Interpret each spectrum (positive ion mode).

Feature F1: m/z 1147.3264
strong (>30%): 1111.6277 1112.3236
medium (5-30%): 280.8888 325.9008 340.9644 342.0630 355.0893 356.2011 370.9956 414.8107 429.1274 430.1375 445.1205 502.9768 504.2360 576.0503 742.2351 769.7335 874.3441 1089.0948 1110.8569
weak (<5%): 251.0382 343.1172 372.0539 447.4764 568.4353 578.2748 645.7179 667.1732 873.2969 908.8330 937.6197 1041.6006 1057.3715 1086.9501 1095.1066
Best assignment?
Peaks explained: 667.1732 C26H35O20+, 502.9768 C11H12NaO21+, 429.1274 C33H17O+. Best ion formula, uncertain: C54H60NaO26+. Observed at 1285 s.

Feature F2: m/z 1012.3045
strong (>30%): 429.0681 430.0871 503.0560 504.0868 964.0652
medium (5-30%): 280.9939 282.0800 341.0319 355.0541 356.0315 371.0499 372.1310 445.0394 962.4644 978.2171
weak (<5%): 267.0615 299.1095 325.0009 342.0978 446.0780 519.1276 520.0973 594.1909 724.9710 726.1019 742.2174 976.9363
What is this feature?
Likely siloxane background ion. A better scan would help confirm this. Observed at 1289 s.

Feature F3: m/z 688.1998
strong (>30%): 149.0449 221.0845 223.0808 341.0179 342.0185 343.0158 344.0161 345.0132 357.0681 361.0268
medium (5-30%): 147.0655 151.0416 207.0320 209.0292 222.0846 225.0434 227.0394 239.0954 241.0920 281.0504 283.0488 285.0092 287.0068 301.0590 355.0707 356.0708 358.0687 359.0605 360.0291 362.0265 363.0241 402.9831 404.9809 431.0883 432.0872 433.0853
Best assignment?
By mass alone: 149.0449 C5H9O5+, 147.0655 C6H11O4+. No formula scored well. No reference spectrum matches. Observed at 1298 s.

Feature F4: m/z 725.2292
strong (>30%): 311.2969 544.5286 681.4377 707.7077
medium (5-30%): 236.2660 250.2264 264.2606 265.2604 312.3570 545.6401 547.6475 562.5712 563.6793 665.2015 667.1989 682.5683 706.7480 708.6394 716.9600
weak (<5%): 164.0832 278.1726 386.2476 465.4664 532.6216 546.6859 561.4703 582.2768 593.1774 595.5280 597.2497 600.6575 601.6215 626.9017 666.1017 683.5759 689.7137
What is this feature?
Best ion formula, uncertain: C33H41O18+. A better scan would help confirm this. Some main peaks are unassigned, so the spectrum may be mixed. Observed at 1298 s.

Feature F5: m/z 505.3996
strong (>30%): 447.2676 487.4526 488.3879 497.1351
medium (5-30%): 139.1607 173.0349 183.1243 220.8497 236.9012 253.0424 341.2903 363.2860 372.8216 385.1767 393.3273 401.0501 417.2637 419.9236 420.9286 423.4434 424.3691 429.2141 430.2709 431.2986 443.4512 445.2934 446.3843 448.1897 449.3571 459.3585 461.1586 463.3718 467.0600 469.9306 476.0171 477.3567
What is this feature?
Precursor loses C2H6O to 459.3585. Best ion formula, uncertain: C30H53N2O4+. A better scan would help confirm this. Some main peaks are unassigned, so the spectrum may be mixed. Observed at 1301 s.

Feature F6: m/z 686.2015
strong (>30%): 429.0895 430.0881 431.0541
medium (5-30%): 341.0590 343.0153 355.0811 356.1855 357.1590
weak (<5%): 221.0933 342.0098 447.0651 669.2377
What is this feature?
Likely siloxane background ion. A better scan would help confirm this. Observed at 1303 s.

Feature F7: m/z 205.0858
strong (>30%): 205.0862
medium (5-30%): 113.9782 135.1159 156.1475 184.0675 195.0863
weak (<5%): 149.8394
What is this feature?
Best ion formula, uncertain: C12H13O3+. A better scan would help confirm this. Observed at 1304 s.

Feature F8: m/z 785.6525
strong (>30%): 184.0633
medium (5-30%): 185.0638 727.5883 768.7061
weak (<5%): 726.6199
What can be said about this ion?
Best ion formula, uncertain: C45H90N2O6P+. A better scan would help confirm this. Observed at 1314 s.

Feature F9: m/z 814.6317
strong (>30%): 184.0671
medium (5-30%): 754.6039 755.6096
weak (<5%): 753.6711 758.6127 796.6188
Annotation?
Composition C46H89NO8P+; not identified further. A better scan would help confirm this. Some main peaks are unassigned, so the spectrum may be mixed. Observed at 1317 s.

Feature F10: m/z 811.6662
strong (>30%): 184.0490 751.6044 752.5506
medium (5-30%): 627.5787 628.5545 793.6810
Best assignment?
Best ion formula, uncertain: C47H92N2O6P+. A better scan would help confirm this. Observed at 1321 s.

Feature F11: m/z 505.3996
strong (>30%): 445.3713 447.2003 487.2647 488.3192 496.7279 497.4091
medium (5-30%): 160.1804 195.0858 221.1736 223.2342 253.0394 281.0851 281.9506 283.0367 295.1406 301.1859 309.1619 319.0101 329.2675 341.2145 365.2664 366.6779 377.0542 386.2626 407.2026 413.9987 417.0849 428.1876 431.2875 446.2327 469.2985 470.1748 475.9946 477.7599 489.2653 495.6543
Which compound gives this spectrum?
Best ion formula, uncertain: C30H53N2O4+. A better scan would help confirm this. Observed at 1322 s.

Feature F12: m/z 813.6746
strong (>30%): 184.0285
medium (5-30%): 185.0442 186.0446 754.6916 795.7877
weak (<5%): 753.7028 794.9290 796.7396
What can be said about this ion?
A weak lead: SM 42:3;O2, C47H91N2O6P, [M+H]+. What was isolated is the M+2 isotope of that ion. Observed at 1324 s.

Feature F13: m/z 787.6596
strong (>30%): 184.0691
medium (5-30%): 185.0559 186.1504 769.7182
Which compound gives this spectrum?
Best ion formula, uncertain: C45H90N2O6P+. What was isolated is the M+2 isotope of that ion. Observed at 1327 s.

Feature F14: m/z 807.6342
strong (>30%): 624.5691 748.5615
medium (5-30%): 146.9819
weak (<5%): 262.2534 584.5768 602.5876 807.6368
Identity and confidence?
Precursor loses C3H9N to 748.5615. A weak lead: SM 40:2;O2, C45H89N2O6P, [M+Na]+. Observed at 1327 s.

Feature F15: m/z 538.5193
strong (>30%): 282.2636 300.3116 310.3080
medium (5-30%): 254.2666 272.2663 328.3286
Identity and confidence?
Best ion formula, uncertain: C34H68NO3+. Some main peaks are unassigned, so the spectrum may be mixed. Observed at 1334 s.

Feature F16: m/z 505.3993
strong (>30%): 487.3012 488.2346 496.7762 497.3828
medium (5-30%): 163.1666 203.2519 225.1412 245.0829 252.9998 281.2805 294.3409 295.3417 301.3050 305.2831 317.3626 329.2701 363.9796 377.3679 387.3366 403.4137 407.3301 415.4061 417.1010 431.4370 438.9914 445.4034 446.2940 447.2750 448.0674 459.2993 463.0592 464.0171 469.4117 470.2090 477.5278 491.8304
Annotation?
Best ion formula, uncertain: C30H53N2O4+. A better scan would help confirm this. Observed at 1346 s.

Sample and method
Instrument: LTQ Velos ETD
This injection: run type: pooled QC; method: lipidomics LC-MS/MS positive mode
Study: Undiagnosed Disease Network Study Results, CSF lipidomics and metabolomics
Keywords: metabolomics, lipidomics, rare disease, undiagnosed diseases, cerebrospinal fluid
